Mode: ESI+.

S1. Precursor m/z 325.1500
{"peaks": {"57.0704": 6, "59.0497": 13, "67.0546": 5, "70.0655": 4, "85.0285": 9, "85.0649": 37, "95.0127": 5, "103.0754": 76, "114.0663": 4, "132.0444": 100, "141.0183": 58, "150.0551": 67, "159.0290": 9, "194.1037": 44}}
C13H25O9+; most likely C13H24O9 as [M+H]+. No structure assigned. Some main peaks are unassigned, so the spectrum may be mixed. RT = 1.0 min

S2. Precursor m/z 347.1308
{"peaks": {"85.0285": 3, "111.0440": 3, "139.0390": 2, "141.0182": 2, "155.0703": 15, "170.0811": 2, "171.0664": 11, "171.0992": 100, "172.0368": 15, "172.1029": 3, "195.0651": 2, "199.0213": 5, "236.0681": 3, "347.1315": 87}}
Losses from the precursor: C6H8O6 to 171.0992. Best ion formula, uncertain: C13H24NaO9+. This scan alone may not settle the call. RT = 1.1 min

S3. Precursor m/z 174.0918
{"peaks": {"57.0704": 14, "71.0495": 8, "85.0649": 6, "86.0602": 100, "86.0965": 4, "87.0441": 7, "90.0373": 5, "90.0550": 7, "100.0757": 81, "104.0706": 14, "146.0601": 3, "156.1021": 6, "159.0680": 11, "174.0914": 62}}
Best ion formula, uncertain: C11H12NO+. This scan alone may not settle the call. RT = 1.1 min

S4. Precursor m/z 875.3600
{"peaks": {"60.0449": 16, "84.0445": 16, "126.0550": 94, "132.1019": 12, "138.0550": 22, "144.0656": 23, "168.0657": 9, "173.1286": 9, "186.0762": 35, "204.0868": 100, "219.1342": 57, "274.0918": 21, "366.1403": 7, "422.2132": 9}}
Fragments: 219.1342 C9H19N2O4+, 204.0868 C8H14NO5+, 186.0762 C8H12NO4+, 144.0656 C6H10NO3+, 138.0550 C7H8NO2+, 126.0550 C6H8NO2+. Best ion formula, uncertain: C34H59N4O22+. RT = 1.1 min

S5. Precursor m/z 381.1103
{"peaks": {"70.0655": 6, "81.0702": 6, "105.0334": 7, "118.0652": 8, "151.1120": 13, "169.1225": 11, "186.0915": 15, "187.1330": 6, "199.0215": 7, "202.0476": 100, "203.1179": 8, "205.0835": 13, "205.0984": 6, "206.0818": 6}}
By mass alone: 169.1225 C10H17O2+, 151.1120 C10H15O+, 118.0652 C8H8N+, 81.0702 C6H9+, 70.0655 C4H8N+. No formula scored well. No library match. RT = 1.1 min

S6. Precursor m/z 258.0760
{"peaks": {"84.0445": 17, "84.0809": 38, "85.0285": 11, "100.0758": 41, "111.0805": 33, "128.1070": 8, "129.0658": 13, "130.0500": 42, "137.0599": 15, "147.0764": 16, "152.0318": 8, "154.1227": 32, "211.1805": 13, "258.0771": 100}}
C9H17NNaO4S+; most likely C9H17NO4S as [M+Na]+. No structure assigned. Likely class: Carboxylic acids and derivatives. This ion alone may not settle the call. RT = 1.1 min

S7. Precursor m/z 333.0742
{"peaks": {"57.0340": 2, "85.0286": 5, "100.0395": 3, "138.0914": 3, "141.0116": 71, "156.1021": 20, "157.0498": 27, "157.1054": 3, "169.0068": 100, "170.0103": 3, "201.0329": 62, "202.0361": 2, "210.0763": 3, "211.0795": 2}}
Losses from the precursor: C5H8O4 to 201.0329. Likely COC(=O)Cc1cn(C2OC(CO)C(O)C2O)c(=S)[nH]c1=O (C12H16N2O7S, [M+H]+). Likely class: Pyrimidine nucleosides. RT = 1.1 min.
Possible structures (probability): COC(=O)Cc1cn(C2OC(CO)C(O)C2O)c(=S)[nH]c1=O as [M+H]+ (73%); COC(=O)CSc1[nH]c(=O)cc[n+]1C1OC(CO)C(O)C1O as [M+H]+ (4%); something else (23%)

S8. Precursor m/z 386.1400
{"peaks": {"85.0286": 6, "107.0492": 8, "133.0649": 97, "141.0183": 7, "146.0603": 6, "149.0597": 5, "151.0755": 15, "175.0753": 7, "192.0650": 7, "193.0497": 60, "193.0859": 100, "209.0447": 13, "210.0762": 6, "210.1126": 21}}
By mass alone: 107.0492 C7H7O+, 85.0286 C4H5O2+. Ranked ion formulas (unconfirmed): C21H21FNO5+, score 0.29. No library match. RT = 1.1 min

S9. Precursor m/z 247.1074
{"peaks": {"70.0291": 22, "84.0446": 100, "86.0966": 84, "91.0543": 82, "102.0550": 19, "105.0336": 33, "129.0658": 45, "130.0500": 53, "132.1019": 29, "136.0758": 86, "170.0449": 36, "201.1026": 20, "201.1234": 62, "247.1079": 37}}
Losses from the precursor: CH2O2 to 201.1026. [M+H]+ of C13H14N2O3; best candidate, uncertain: Antineoplaston A10, O=C1CCC(NC(=O)Cc2ccccc2)C(=O)N1. Likely class: Carboxylic acids and derivatives. RT = 1.1 min.
Possible structures (probability): Antineoplaston A10, O=C1CCC(NC(=O)Cc2ccccc2)C(=O)N1 as [M+H]+ (52%); Phenylacetylglutamine, NC(=O)CCC(NC(=O)Cc1ccccc1)C(=O)O as [M+H-H2O]+ (41%); something else (7%)

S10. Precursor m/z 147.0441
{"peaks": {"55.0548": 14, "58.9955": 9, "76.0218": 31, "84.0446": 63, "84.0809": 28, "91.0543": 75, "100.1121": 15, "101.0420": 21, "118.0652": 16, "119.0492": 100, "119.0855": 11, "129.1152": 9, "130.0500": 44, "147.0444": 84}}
Losses from the precursor: CO to 119.0492. By mass alone: 91.0543 C7H7+, 84.0809 C5H10N+, 84.0446 C4H6NO+, 55.0548 C4H7+. Possible markers: 91.0543 (benzyl or tropylium), 84.0809 (lysine or pipecolate immonium), 84.0446 (glutamate or glutamine fragment). No formula scored well. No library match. RT = 1.1 min

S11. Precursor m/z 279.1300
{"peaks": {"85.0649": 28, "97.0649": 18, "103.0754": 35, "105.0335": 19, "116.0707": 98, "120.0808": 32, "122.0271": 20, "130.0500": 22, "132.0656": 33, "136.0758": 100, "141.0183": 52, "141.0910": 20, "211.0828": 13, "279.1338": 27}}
By mass alone: 136.0758 C8H10NO+, 132.0656 C5H10NO3+, 120.0808 C8H10N+, 116.0707 C5H10NO2+, 103.0754 C5H11O2+. Possible markers: 136.0758 (tyrosine immonium), 120.0808 (phenylalanine immonium). No formula scored well. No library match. RT = 1.2 min

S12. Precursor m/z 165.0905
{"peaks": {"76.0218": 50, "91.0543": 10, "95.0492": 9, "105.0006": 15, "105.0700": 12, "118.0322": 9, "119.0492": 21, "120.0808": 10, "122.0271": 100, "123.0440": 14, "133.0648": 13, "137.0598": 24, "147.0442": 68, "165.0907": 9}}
Losses from the precursor: C2H4 to 137.0598, CH4O to 133.0648, C3H6 to 123.0440, C2H6O to 119.0492. Composition C10H13O2+; not identified further. Some main peaks are unassigned, so the spectrum may be mixed. RT = 1.2 min

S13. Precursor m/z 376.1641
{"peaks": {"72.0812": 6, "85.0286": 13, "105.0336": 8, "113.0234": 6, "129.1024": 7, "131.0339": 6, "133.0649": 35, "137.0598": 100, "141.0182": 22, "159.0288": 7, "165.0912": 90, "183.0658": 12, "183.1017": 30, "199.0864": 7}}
By mass alone: 129.1024 C6H13N2O+, 113.0234 C5H5O3+, 85.0286 C4H5O2+, 72.0812 C4H10N+. No formula scored well. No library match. RT = 1.2 min

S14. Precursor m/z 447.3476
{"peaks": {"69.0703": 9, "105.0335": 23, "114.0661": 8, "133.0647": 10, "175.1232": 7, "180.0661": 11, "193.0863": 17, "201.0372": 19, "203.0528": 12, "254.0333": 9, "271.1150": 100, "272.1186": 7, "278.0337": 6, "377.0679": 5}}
Best ion formula, uncertain: C28H47O4+. This scan alone may not settle the call. Some main peaks are unassigned, so the spectrum may be mixed. RT = 1.2 min

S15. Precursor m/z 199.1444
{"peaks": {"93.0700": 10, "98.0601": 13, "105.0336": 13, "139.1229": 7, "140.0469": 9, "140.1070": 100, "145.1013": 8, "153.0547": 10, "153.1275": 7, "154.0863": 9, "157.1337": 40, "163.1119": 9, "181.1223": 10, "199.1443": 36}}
Losses from the precursor: C2H2O to 157.1337. Main product ions: 157.1337 C8H17N2O+, 140.1070 C8H14NO+. C10H19N2O2+; most likely C10H18N2O2 as [M+H]+. No structure assigned. RT = 1.2 min

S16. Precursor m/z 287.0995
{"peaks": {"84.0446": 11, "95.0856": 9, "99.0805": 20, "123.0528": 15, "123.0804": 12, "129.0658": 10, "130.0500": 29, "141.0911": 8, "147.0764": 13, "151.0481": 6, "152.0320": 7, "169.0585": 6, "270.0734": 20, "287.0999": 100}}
Losses from the precursor: NH3 to 270.0734. [M+Na]+ of C13H16N2O4; best candidate, uncertain: Phenylacetylglutamine, NC(=O)CCC(NC(=O)Cc1ccccc1)C(=O)O. Likely class: Carboxylic acids and derivatives. RT = 1.2 min.
Possible structures for C13H16N2O4 [M+Na]+ (probability): Phenylacetylglutamine, NC(=O)CCC(NC(=O)Cc1ccccc1)C(=O)O (64%); something else (36%)

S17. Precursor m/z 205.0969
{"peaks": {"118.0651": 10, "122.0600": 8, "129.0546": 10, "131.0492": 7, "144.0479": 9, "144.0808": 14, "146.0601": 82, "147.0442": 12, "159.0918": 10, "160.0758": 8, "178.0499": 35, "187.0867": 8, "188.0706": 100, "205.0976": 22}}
Losses from the precursor: NH3 to 188.0706. Likely Tryptophan, NC(Cc1c[nH]c2ccccc12)C(=O)O (C11H12N2O2, [M+H]+). Likely class: Indoles and derivatives. RT = 1.2 min.
Possible structures for C11H12N2O2 [M+H]+ (probability): Tryptophan, NC(Cc1c[nH]c2ccccc12)C(=O)O (79%); something else (21%)

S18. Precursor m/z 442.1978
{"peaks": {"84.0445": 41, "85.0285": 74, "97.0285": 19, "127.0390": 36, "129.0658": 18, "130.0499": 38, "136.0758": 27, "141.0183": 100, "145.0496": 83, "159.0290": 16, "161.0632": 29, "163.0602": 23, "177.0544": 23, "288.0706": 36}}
By mass alone: 136.0758 C8H10NO+, 130.0499 C5H8NO3+, 127.0390 C6H7O3+, 85.0285 C4H5O2+, 84.0445 C4H6NO+. Possible markers: 136.0758 (tyrosine immonium), 84.0445 (glutamate or glutamine fragment). Ranked ion formulas (unconfirmed): C18H33N3NaO6S+, score 0.16. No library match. RT = 1.2 min

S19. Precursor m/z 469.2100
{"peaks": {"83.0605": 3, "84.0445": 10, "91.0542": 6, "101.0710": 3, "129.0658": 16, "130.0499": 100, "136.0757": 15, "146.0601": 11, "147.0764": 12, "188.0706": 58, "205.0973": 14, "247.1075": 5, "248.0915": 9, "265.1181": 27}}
Assigned ions: 188.0706 C11H10NO2+, 130.0499 C5H8NO3+. Best ion formula, uncertain: C24H29N4O6+. Likely class: Carboxylic acids and derivatives. RT = 1.3 min

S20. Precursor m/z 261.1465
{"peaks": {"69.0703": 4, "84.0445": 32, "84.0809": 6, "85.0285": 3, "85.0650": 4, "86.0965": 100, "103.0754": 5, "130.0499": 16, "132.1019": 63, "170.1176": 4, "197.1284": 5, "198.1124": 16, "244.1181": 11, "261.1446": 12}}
Tentatively gamma-Glutamylleucine, CC(C)CC(NC(=O)CCC(N)C(=O)O)C(=O)O or a related isomer (C11H20N2O5, [M+H]+). RT = 1.3 min.
Possible structures for C11H20N2O5 [M+H]+ (probability): gamma-Glutamylleucine, CC(C)CC(NC(=O)CCC(N)C(=O)O)C(=O)O (38%); gamma-Glu-Ile, CCC(C)C(NC(=O)CCC(N)C(=O)O)C(=O)O (11%); 2-[[(4S)-4-amino-4-carboxybutanoyl]amino]hexanoic acid, CCCCC(NC(=O)CCC(N)C(=O)O)C(=O)O (3%); something else (48%)

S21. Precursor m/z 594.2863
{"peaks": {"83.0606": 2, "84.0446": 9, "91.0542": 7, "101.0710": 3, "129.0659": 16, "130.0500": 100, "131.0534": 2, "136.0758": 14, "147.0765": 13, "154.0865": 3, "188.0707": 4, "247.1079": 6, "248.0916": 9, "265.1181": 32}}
By mass alone: 147.0765 C5H11N2O3+, 136.0758 C8H10NO+, 130.0500 C5H8NO3+, 129.0659 C5H9N2O2+, 84.0446 C4H6NO+. No formula scored well. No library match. RT = 1.4 min

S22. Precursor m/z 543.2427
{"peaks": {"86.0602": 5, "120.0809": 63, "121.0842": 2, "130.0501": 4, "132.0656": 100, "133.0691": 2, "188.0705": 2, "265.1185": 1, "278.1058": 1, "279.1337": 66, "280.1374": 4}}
By mass alone: 132.0656 C5H10NO3+, 120.0809 C8H10N+, 86.0602 C4H8NO+. Possible markers: 120.0809 (phenylalanine immonium). No formula scored well. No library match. RT = 1.4 min

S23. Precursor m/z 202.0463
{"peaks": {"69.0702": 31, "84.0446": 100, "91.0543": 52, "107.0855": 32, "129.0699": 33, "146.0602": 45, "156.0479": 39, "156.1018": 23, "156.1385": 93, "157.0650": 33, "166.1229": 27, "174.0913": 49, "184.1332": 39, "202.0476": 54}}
By mass alone: 129.0699 C10H9+, 91.0543 C7H7+, 84.0446 C4H6NO+. Possible markers: 91.0543 (benzyl or tropylium), 84.0446 (glutamate or glutamine fragment). No formula scored well. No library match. RT = 1.4 min

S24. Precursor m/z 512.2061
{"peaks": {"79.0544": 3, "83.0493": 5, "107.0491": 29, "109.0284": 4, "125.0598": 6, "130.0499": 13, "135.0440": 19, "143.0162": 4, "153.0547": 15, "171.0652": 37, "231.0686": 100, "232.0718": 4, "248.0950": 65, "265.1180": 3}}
By mass alone: 153.0547 C8H9O3+, 130.0499 C5H8NO3+, 125.0598 C7H9O2+, 107.0491 C7H7O+, 83.0493 C5H7O+. Ranked ion formulas (unconfirmed): C23H34N3O8S+, score 0.23. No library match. RT = 1.4 min

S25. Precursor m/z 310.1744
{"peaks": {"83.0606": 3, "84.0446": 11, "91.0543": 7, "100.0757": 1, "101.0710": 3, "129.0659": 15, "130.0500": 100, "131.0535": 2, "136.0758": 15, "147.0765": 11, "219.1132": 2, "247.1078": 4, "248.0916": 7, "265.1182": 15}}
Best ion formula, uncertain: C15H24N3O4+. Likely class: Carboxylic acids and derivatives. RT = 1.5 min

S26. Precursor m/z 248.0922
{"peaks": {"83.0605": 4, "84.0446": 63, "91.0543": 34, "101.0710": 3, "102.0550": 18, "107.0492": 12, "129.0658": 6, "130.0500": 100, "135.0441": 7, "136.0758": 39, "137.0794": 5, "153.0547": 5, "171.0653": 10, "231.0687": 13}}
Fragment formulas: 136.0758 C8H10NO+, 130.0500 C5H8NO3+, 107.0492 C7H7O+, 102.0550 C4H8NO2+, 91.0543 C7H7+, 84.0446 C4H6NO+. Tentatively N-Phenylacetylglutamic acid, O=C(O)CCC(NC(=O)Cc1ccccc1)C(=O)O or a related isomer (C13H15NO5, [M+H-H2O]+). Likely class: Carboxylic acids and derivatives. RT = 1.5 min.
Possible structures for C13H15NO5 [M+H-H2O]+ (probability): N-Phenylacetylglutamic acid, O=C(O)CCC(NC(=O)Cc1ccccc1)C(=O)O (44%); something else (56%)

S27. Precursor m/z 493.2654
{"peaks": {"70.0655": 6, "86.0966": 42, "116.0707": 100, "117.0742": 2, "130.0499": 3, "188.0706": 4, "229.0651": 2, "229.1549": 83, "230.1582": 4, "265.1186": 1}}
Fragment formulas: 229.1549 C11H21N2O3+, 116.0707 C5H10NO2+, 86.0966 C5H12N+, 70.0655 C4H8N+. Best ion formula, uncertain: C24H37N4O7+. RT = 1.5 min

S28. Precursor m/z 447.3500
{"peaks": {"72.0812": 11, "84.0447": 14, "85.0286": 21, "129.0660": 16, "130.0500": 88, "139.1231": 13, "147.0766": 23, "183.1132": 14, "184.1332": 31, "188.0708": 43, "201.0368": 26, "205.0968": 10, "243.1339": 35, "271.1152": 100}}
By mass alone: 147.0766 C5H11N2O3+, 130.0500 C5H8NO3+, 129.0660 C5H9N2O2+, 85.0286 C4H5O2+, 84.0447 C4H6NO+. No formula scored well. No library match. RT = 1.5 min

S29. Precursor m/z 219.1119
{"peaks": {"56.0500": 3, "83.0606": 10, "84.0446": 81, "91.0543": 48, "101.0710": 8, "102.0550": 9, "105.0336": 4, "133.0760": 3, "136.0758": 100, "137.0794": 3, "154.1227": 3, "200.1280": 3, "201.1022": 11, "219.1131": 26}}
Losses from the precursor: H2O to 201.1022. Peaks explained: 201.1022 C12H13N2O+, 136.0758 C8H10NO+, 91.0543 C7H7+, 84.0446 C4H6NO+. C12H15N2O2+; most likely C12H14N2O2 as [M+H]+. No structure assigned. RT = 1.5 min

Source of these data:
Source: Homo sapiens
MS platform: Q Exactive
Study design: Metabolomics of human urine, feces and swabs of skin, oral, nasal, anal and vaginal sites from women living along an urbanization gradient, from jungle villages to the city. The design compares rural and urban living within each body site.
Preparation in this study: Dry swabs extracted with ethanol-water (9:1) or methanol for urine, with sulfa drug internal standards; reverse-phase C18 LC-MS, positive electrospray, Q Exactive.
This injection: clinical group: healthy; material: urine; extract: methanol; method: C18 positive ESI, Q Exactive
Data set: Amerindians UrbanizationGradient
Accession: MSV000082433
